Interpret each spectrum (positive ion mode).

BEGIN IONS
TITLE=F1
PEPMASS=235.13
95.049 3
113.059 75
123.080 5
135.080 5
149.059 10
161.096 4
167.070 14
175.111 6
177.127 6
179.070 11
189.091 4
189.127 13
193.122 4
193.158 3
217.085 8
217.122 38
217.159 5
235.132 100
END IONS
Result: Small ions: 123.080 C8H11O+, 113.059 C6H9O2+. No formula scored well. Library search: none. Observed at 5.5 min.

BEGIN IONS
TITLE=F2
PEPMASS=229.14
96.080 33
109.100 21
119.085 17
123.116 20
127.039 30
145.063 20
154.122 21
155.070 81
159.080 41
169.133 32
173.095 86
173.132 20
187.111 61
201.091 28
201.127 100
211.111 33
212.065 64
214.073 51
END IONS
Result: Small ions: 169.133 C9H17N2O+, 155.070 C8H11O3+, 96.080 C6H10N+. No formula scored well. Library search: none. Observed at 5.3 min.

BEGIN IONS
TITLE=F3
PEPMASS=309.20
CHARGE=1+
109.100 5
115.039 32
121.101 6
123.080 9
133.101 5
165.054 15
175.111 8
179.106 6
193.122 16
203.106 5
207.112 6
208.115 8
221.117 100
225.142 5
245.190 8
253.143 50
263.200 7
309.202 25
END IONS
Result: Small ions: 133.101 C10H13+, 123.080 C8H11O+, 121.101 C9H13+. No formula scored well. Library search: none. Observed at 5.6 min.

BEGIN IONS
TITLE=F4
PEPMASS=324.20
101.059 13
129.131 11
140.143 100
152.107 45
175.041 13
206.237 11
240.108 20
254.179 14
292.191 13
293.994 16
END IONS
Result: Small ions: 152.107 C9H14NO+, 140.143 C9H18N+. No formula scored well. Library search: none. Observed at 4.6 min.

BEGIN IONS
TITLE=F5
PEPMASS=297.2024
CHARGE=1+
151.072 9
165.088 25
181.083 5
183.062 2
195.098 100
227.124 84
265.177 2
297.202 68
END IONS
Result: No formula scored well. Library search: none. Observed at 4.0 min.

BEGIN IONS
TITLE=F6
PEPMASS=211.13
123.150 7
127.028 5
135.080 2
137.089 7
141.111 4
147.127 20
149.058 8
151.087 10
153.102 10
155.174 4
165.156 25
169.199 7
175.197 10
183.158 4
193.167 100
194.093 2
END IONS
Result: Small ions: 153.102 C8H13N2O+, 151.087 C8H11N2O+. No formula scored well. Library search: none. Observed at 5.6 min.

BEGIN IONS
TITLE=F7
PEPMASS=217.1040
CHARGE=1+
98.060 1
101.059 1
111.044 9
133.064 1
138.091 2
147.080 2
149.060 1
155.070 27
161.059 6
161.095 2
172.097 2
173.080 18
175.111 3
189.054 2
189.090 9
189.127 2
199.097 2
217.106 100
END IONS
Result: Small ions: 172.097 C8H14NO3+. No formula scored well. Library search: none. Observed at 4.5 min.

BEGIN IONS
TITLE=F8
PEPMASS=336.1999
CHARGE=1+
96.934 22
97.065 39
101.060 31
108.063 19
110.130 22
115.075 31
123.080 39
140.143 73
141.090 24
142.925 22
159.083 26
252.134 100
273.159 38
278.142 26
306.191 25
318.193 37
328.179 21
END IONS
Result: Small ions: 140.143 C9H18N+, 123.080 C8H11O+, 115.075 C6H11O2+, 101.060 C5H9O2+, 97.065 C6H9O+. No formula scored well. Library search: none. Observed at 4.6 min.

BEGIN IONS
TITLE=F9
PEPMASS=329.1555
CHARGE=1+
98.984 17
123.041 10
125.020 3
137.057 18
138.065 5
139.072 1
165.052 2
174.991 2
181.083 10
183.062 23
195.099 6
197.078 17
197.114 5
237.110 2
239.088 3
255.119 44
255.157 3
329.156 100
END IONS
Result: No formula scored well. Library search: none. Observed at 4.8 min.

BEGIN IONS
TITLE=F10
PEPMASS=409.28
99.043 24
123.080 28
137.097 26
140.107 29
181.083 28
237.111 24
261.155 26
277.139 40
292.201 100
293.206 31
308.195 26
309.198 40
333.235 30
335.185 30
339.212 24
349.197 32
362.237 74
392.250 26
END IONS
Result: Small ions: 140.107 C8H14NO+, 123.080 C8H11O+. No formula scored well. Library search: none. Observed at 5.7 min.

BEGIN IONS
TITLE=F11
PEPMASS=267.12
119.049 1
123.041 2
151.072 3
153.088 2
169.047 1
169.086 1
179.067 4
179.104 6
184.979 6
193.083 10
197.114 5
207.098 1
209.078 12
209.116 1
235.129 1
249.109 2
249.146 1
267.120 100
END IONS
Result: Small ions: 169.086 C9H13O3+. No formula scored well. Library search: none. Observed at 3.9 min.

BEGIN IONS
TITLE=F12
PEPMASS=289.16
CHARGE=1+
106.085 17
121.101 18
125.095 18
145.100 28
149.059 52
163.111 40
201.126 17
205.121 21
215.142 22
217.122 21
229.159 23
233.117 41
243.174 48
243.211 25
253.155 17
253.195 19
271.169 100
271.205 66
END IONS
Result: Small ions: 145.100 C11H13+, 121.101 C9H13+. No formula scored well. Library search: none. Observed at 5.0 min.

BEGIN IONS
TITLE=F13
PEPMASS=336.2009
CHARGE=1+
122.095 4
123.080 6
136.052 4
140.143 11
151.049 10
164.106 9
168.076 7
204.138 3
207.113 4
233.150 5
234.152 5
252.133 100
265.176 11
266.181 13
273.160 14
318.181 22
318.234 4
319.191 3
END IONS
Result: Small ions: 168.076 C7H10N3O2+, 140.143 C9H18N+, 123.080 C8H11O+. No formula scored well. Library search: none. Observed at 5.7 min.

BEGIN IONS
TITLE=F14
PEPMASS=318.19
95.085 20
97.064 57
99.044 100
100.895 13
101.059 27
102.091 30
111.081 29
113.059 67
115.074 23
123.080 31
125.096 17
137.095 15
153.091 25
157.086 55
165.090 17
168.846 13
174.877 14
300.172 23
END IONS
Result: Small ions: 157.086 C8H13O3+, 125.096 C8H13O+, 123.080 C8H11O+, 111.081 C7H11O+, 95.085 C7H11+. No formula scored well. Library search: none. Observed at 5.4 min.

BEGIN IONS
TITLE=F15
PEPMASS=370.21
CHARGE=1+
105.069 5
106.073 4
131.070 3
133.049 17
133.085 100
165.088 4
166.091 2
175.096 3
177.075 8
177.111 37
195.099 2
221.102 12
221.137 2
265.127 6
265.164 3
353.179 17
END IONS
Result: Small ions: 133.085 C6H13O3+, 133.049 C5H9O4+. No formula scored well. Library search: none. Observed at 4.9 min.

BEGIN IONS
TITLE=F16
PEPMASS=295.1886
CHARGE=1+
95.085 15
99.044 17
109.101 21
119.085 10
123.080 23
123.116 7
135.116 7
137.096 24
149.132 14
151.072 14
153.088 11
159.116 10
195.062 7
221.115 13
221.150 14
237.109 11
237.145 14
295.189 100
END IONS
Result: Small ions: 159.116 C12H15+, 149.132 C11H17+, 137.096 C9H13O+, 135.116 C10H15+, 123.116 C9H15+, 123.080 C8H11O+, 119.085 C9H11+, 109.101 C8H13+, 95.085 C7H11+. No formula scored well. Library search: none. Observed at 5.1 min.

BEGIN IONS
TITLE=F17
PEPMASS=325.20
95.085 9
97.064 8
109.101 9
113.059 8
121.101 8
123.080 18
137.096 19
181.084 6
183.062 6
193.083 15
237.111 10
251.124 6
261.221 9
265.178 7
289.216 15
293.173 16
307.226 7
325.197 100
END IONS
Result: Small ions: 137.096 C9H13O+, 123.080 C8H11O+, 121.101 C9H13+, 109.101 C8H13+, 95.085 C7H11+. No formula scored well. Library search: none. Observed at 5.6 min.

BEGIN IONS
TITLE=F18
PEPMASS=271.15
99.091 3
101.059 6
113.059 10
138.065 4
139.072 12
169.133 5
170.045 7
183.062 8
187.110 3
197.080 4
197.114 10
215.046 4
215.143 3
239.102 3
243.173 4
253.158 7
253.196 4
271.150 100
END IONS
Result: Small ions: 101.059 C5H9O2+. No formula scored well. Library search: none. Observed at 5.0 min.

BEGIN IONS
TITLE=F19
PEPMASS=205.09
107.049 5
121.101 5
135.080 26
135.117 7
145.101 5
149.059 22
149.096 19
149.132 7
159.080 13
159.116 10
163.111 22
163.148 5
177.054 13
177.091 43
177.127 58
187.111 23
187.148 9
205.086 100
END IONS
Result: Small ions: 159.116 C12H15+, 145.101 C11H13+. No formula scored well. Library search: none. Observed at 5.7 min.

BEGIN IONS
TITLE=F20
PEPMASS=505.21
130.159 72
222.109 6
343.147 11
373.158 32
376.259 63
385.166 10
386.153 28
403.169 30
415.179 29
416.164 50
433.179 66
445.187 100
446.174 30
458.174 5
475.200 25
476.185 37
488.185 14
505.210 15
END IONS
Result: Small ions: 130.159 C8H20N+. No formula scored well. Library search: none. Observed at 5.4 min.

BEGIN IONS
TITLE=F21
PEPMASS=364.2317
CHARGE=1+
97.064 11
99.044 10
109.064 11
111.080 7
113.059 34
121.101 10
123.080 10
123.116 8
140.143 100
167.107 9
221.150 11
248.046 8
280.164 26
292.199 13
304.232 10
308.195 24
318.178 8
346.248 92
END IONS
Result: Small ions: 167.107 C10H15O2+, 140.143 C9H18N+, 123.116 C9H15+, 123.080 C8H11O+, 121.101 C9H13+, 113.059 C6H9O2+, 111.080 C7H11O+, 99.044 C5H7O2+. No formula scored well. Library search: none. Observed at 5.4 min.

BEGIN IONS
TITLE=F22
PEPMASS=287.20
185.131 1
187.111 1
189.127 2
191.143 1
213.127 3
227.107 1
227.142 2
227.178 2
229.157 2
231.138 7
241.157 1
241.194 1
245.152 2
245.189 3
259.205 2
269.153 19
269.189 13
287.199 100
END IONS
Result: No formula scored well. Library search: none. Observed at 5.4 min.

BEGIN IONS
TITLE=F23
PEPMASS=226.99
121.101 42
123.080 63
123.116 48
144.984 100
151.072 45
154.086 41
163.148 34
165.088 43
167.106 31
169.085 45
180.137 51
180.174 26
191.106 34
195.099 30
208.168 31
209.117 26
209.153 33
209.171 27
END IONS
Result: No formula scored well. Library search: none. Observed at 3.9 min.

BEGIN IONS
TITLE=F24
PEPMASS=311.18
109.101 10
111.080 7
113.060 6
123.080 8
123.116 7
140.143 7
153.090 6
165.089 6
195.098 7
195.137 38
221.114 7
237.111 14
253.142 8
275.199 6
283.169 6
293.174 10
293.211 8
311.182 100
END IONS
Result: Small ions: 140.143 C9H18N+, 123.116 C9H15+, 123.080 C8H11O+, 113.060 C6H9O2+, 111.080 C7H11O+, 109.101 C8H13+. No formula scored well. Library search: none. Observed at 5.7 min.

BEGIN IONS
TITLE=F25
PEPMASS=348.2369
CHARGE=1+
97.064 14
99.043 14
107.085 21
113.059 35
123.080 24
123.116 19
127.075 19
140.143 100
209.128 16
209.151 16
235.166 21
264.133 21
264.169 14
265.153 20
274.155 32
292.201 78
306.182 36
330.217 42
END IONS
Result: Small ions: 140.143 C9H18N+, 123.116 C9H15+, 113.059 C6H9O2+, 107.085 C8H11+. No formula scored well. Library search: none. Observed at 5.3 min.

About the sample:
Species: Homo sapiens
Mass spectrometer: LTQ Orbitrap Velos
Sample: method: lipidomics, positive mode, HSS T3 column, LTQ Orbitrap Velos; time: 36 h; treatment: mock infection; material: primary human microvascular endothelial cells; extract: MPLEx chloroform phase (lipids)
Title: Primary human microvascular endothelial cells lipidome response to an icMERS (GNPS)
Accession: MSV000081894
